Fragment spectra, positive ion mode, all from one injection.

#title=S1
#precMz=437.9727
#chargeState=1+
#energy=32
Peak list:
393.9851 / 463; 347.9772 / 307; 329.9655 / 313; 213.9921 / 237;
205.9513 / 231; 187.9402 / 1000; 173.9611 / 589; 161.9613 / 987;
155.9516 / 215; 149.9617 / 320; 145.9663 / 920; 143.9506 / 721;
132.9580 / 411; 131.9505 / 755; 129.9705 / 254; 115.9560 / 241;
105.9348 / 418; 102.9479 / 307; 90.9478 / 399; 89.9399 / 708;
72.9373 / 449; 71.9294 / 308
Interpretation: Reads as inorganic or metal-containing ion. Estimated probability 0.80. Observed at 68 s.

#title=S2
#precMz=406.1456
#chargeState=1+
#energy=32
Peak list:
406.1447 / 148 [C15H24N3O10+ (precursor)]; 277.1035 / 80 [C10H17N2O7+]; 259.0924 / 1000 [C10H15N2O6+]; 241.0820 / 380 [C10H13N2O5+];
215.0159 / 173; 213.0875 / 71 [C9H13N2O4+]; 195.0785 / 67; 148.0605 / 204 [C5H10NO4+];
130.0500 / 420 [C5H8NO3+]; 102.0550 / 492 [C4H8NO2+]; 84.0445 / 505 [C4H6NO+]
Interpretation: [M+H]+ of C15H23N3O10; a weak lead is H-Glu-Glu-Glu-OH, NC(CCC(=O)O)C(=O)NC(CCC(=O)O)C(=O)NC(CCC(=O)O)C(=O)O or something close to it. Estimated probability 0.69. Observed at 68 s.
Ranked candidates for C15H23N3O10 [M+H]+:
H-Glu-Glu-Glu-OH, NC(CCC(=O)O)C(=O)NC(CCC(=O)O)C(=O)NC(CCC(=O)O)C(=O)O, p=0.69
none of these, p=0.31

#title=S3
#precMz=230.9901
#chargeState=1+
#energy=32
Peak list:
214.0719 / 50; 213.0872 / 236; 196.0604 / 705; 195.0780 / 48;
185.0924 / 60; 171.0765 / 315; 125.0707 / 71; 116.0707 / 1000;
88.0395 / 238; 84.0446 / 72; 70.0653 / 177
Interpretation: No confident match or formula. Observed at 68 s.

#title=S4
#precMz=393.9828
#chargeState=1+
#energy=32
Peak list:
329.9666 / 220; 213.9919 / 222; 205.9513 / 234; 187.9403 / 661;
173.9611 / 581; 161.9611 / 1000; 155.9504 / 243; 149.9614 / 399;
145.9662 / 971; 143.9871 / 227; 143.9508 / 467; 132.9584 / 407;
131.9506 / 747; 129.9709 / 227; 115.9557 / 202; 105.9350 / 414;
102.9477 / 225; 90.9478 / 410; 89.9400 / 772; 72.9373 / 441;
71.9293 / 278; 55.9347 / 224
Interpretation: Reads as inorganic or metal-containing ion. Estimated probability 0.80. Observed at 68 s.

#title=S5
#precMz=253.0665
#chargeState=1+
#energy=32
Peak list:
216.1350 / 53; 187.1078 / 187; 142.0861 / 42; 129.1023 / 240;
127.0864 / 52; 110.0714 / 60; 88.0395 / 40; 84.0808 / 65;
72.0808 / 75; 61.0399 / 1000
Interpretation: Ion C8H15N2O5S+, likely [M+H]+ of C8H14N2O5S; structure open. What was isolated is the M+2 isotope of that ion. Estimated probability 0.84. Observed at 68 s.

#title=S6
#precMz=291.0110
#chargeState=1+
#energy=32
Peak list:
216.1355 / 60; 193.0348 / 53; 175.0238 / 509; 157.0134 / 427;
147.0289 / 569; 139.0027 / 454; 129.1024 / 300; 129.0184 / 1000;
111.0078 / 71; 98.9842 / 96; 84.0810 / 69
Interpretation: Ranked ion formulas (unconfirmed): C11H8NaO8+ (71% of fragment height); C6H12O11P+ (64% of fragment height). The first would be C11H8O8 as [M+Na]+. Assuming C11H8NaO8+: fragments: 157.0134 C6H5O5+, 129.0184 C5H5O4+, 111.0078 C5H3O3+. Observed at 68 s.

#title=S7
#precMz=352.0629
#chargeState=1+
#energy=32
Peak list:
352.0630 / 533 [C11H18N3O6S2+ (precursor)]; 306.0585 / 60 [C10H16N3O4S2+]; 289.0312 / 531 [C10H13N2O4S2+]; 243.0255 / 80 [C9H11N2O2S2+];
241.0311 / 105 [C6H13N2O4S2+]; 233.0592 / 787 [C8H13N2O4S+]; 231.0435 / 1000 [C8H11N2O4S+]; 215.0488 / 73 [C8H11N2O3S+];
199.0715 / 50 [C8H11N2O4+]; 177.9994 / 111 [C5H8NO2S2+]; 169.0603 / 42 [C7H9N2O3+]; 153.9996 / 79 [C3H8NO2S2+];
151.9836 / 64 [C3H6NO2S2+]; 148.0066 / 96 [C4H6NO3S+]; 129.1023 / 90 [C6H13N2O+]; 122.0272 / 248 [C3H8NO2S+];
120.0115 / 203 [C3H6NO2S+]; 84.0445 / 387 [C4H6NO+]; 74.0060 / 41 [C2H4NS+]; 70.0653 / 49 [C4H8N+]
Interpretation: Ion C11H18N3O6S2+, likely [M+H]+ of C11H17N3O6S2; structure open. Estimated probability 0.86. Observed at 68 s.

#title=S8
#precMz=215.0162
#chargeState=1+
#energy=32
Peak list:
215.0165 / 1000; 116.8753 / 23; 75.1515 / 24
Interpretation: Composition C6H8NaO7+; not identified further. A better scan would help confirm this. Observed at 68 s.

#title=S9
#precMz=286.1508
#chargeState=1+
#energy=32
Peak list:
286.1525 / 1000 [C11H20N5O4+ (precursor)]; 268.0895 / 162; 240.0981 / 58 [C10H14N3O4+]; 227.1029 / 132 [C10H15N2O4+];
191.9722 / 62; 181.0612 / 163 [C8H9N2O3+]; 157.0608 / 283 [C6H9N2O3+]; 155.0810 / 112 [C7H11N2O2+];
154.0618 / 73 [C6H8N3O2+]; 153.0668 / 65 [C7H9N2O2+]; 127.0873 / 156 [C6H11N2O+]; 116.0706 / 214 [C5H10NO2+];
115.0871 / 59 [C5H11N2O+]; 112.0872 / 73 [C5H10N3+]; 110.0714 / 78 [C5H8N3+]; 106.0495 / 95 [C3H8NO3+];
88.0394 / 336 [C3H6NO2+]; 84.0809 / 88 [C5H10N+]; 84.0445 / 247 [C4H6NO+]; 70.0653 / 227 [C4H8N+];
70.0291 / 56 [C3H4NO+]; 60.0447 / 54 [C2H6NO+]
Interpretation: Ion C11H20N5O4+, likely [M+H]+ of C11H19N5O4; structure open. Class: Carboxylic acids and derivatives. A better scan would help confirm this. Estimated probability 0.79. The spectrum may be mixed. Observed at 68 s.
Ranked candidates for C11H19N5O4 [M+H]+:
NC(N)=NCCCC(NC(=O)C1CCC(=O)N1)C(=O)O, p=0.16
none of these, p=0.84

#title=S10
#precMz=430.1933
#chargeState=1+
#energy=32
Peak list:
430.1931 / 1000 [C17H28N5O8+ (precursor)]; 412.1761 / 88; 385.9871 / 36; 355.1610 / 60 [C15H23N4O6+];
337.1503 / 55 [C15H21N4O5+]; 319.1424 / 36; 273.1567 / 38 [C11H21N4O4+]; 244.1304 / 43;
226.1191 / 133 [C10H16N3O3+]; 224.0098 / 45; 204.1344 / 188 [C8H18N3O3+]; 198.1243 / 51 [C9H16N3O2+];
187.1075 / 53 [C8H15N2O3+]; 183.9780 / 35; 181.0617 / 34 [C8H9N2O3+]; 129.1024 / 838 [C6H13N2O+];
110.0712 / 36 [C5H8N3+]; 84.0809 / 328 [C5H10N+]; 84.0446 / 55 [C4H6NO+]
Interpretation: Best ion formula, uncertain: C17H28N5O8+. Estimated probability 0.89. Observed at 69 s.
Ranked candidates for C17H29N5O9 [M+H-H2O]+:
NCCCCC(NC(=O)C(CC(=O)O)NC(=O)C(N)CCC(=O)O)C(=O)NCC(=O)O (in silico), p=0.15
none of these, p=0.85

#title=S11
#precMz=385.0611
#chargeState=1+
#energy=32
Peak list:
366.9789 / 98; 294.9922 / 189; 269.0123 / 140; 266.9970 / 95;
251.0037 / 236 [C7H7O10+]; 248.9875 / 160 [C7H5O10+]; 241.0164 / 114; 225.0255 / 342;
223.0090 / 340 [C6H7O9+]; 207.0128 / 89 [C6H7O8+]; 204.9971 / 97 [C6H5O8+]; 182.9772 / 495 [C3H3O9+];
175.0240 / 453 [C6H7O6+]; 166.9823 / 104 [C3H3O8+]; 157.0150 / 207; 156.9961 / 239;
147.0290 / 477 [C5H7O5+]; 139.0037 / 476; 129.0184 / 1000 [C5H5O4+]; 116.9661 / 197;
111.0077 / 97 [C5H3O3+]; 98.9556 / 89
Interpretation: Best ion formula, uncertain: C12H17O14+. Estimated probability 0.65. Observed at 69 s.

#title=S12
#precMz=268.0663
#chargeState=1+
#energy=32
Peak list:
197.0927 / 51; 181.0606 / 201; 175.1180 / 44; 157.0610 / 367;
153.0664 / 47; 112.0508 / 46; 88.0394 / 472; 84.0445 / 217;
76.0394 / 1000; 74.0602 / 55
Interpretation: Low-mass fragments fit 157.0610 C6H9N2O3+, 88.0394 C3H6NO2+, 76.0394 C2H6NO2+, 74.0602 C3H8NO+. Ranked ion formulas (unconfirmed): C7H11N5NaO5+ (71% of fragment height). Observed at 69 s.

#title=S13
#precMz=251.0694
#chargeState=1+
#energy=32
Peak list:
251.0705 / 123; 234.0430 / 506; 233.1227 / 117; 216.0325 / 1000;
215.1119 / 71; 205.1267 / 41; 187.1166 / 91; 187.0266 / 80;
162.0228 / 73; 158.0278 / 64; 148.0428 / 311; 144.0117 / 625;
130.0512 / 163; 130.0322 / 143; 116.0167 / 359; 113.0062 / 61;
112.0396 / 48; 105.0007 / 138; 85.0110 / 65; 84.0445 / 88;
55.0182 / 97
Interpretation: Precursor loses NH3 to 234.0430, H2O + NH3 to 216.0325. Low-mass fragments fit 84.0445 C4H6NO+, 55.0182 C3H3O+. Observed at 69 s.

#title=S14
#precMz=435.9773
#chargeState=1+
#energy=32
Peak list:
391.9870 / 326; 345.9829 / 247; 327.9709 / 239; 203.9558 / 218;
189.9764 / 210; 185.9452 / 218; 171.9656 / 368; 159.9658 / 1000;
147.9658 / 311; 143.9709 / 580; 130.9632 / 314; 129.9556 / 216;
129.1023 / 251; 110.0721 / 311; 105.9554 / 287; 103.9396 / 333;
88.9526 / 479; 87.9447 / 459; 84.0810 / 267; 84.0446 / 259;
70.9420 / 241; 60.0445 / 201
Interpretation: Reads as inorganic or metal-containing ion. Estimated probability 0.80. Observed at 69 s.

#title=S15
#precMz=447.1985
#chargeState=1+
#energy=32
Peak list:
447.1988 / 295 [C20H27N6O6+ (precursor)]; 411.1783 / 43 [C20H23N6O4+]; 310.1376 / 104 [C12H18N6O4+•]; 301.1294 / 387 [C15H17N4O3+];
273.1344 / 252; 228.1147 / 99; 207.0002 / 65; 187.1441 / 142 [C9H19N2O2+];
166.9691 / 48; 147.0765 / 92 [C5H11N2O3+]; 138.0661 / 45 [C6H8N3O+]; 136.0760 / 91 [C8H10NO+];
130.0499 / 44 [C5H8NO3+]; 129.1022 / 106 [C6H13N2O+]; 110.0715 / 1000 [C5H8N3+]; 101.0711 / 51 [C4H9N2O+];
86.0966 / 44 [C5H12N+]; 84.0809 / 160 [C5H10N+]; 84.0445 / 116 [C4H6NO+]; 83.0603 / 55 [C4H7N2+];
74.0602 / 52 [C3H8NO+]
Interpretation: Likely NC(=O)CCC(NC(=O)C(Cc1ccc(O)cc1)NC(=O)C(N)Cc1cnc[nH]1)C(=O)O or a close isomer (C20H26N6O6, [M+H]+). Class: Polypeptides. Estimated probability 0.73. The spectrum may be mixed. Observed at 69 s.
Ranked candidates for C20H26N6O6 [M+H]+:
NC(=O)CCC(NC(=O)C(Cc1ccc(O)cc1)NC(=O)C(N)Cc1cnc[nH]1)C(=O)O, p=0.73
none of these, p=0.27

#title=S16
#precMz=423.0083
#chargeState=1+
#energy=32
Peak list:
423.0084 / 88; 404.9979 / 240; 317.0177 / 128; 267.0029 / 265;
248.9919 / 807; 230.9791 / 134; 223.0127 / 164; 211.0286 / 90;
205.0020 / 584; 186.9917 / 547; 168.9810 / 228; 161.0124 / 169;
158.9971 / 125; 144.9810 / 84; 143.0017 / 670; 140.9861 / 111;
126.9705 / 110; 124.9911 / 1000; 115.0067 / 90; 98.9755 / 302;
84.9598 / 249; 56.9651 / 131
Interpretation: Likely calcium adduct ion: CaC13H14NO11Na+. Estimated probability 0.69. Observed at 70 s.

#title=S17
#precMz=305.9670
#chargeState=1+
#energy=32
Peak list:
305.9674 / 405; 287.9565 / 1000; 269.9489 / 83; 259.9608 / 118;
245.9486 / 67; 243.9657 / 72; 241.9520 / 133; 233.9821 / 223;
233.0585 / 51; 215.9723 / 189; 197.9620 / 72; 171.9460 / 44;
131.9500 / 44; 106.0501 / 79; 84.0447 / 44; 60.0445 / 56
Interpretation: Reads as inorganic or metal-containing ion. Estimated probability 0.65. Observed at 71 s.

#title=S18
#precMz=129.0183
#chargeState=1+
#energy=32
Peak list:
111.7824 / 65; 87.0075 / 110 [C3H3O3+]; 78.1796 / 62; 68.9972 / 1000 [C3HO2+]
Interpretation: Composition C5H5O4+; not identified further. Possibly formed in the source. Estimated probability 0.99. Observed at 71 s.

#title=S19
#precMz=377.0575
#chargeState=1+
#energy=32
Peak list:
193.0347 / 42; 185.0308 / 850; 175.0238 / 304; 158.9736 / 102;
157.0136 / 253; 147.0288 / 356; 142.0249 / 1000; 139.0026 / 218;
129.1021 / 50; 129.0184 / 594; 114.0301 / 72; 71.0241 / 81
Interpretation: Ranked ion formulas (unconfirmed): C11H13N4O11+ (85% of fragment height). The first would be C11H12N4O11 as [M+H]+. Assuming C11H13N4O11+: fragment formulas: 193.0347 C6H9O7+, 185.0308 C5H5N4O4+, 175.0238 C6H7O6+, 157.0136 C6H5O5+, 147.0288 C5H7O5+, 142.0249 C4H4N3O3+, 129.0184 C5H5O4+, 114.0301 C3H4N3O2+, 71.0241 C2H3N2O+. Observed at 71 s.

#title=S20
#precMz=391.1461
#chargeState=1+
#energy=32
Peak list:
355.1250 / 482 [C14H19N4O7+]; 337.1108 / 318 [C11H19N3O9+•]; 301.0147 / 193; 216.9939 / 209;
215.0126 / 198; 212.0074 / 361 [C7H4N2O6+•]; 199.0414 / 445; 193.0819 / 624 [C6H13N2O5+];
175.0710 / 500 [C6H11N2O4+]; 171.0765 / 138 [C7H11N2O3+]; 159.9667 / 209; 157.0608 / 592 [C6H9N2O3+];
156.0402 / 226 [C5H6N3O3+]; 149.0238 / 497 [C8H5O3+]; 147.0774 / 137 [C5H11N2O3+]; 143.9709 / 172;
129.0665 / 179 [C5H9N2O2+]; 126.0557 / 164 [C6H8NO2+]; 106.0501 / 512 [C3H8NO3+]; 88.9522 / 144;
84.0442 / 190 [C4H6NO+]; 60.0446 / 1000 [C2H6NO+]
Interpretation: Best ion formula, uncertain: C14H23N4O9+. Estimated probability 0.80. Observed at 73 s.
Ranked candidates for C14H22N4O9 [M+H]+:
O=C1CCC(C(=O)NC(CO)C(=O)NC(CO)C(=O)NC(CO)C(=O)O)N1 (in silico), p=0.11
none of these, p=0.89

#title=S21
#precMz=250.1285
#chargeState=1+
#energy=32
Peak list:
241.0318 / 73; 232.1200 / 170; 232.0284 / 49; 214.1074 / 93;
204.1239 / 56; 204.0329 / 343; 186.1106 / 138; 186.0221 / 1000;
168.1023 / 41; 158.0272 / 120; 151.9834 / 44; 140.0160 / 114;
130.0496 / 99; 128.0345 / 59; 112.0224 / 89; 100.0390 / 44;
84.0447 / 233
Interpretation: Composition C10H20NO6+; not identified further. Another ion of the same compound would help confirm this. Much of the strong signal is not assigned to this ion. The spectrum may be mixed. Observed at 73 s.

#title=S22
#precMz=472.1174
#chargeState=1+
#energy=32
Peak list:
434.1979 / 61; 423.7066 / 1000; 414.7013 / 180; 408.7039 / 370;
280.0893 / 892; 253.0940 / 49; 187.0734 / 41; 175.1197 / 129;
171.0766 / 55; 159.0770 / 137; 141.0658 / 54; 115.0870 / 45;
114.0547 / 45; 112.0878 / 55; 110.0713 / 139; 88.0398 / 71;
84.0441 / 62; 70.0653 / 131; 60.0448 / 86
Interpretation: Low-mass fragments fit 171.0766 C7H11N2O3+, 159.0770 C6H11N2O3+, 141.0658 C6H9N2O2+, 110.0713 C5H8N3+, 88.0398 C3H6NO2+, 84.0441 C4H6NO+, 70.0653 C4H8N+, 60.0448 C2H6NO+. The spectrum may be mixed. Observed at 74 s.

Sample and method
Organism: Homo sapiens
Mass spectrometer: Thermo Q Exactive HF-X Orbitrap
Study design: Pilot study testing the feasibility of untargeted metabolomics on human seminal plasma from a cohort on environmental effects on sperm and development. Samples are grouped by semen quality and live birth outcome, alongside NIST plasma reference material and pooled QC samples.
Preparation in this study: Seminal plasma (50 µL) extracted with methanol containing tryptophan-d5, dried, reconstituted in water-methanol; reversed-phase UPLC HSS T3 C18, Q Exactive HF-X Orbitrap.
Material: seminal plasma
Clinical group: low semen quality
Birth outcome: Live birth
Run details: seminal quality: LSQ
Study: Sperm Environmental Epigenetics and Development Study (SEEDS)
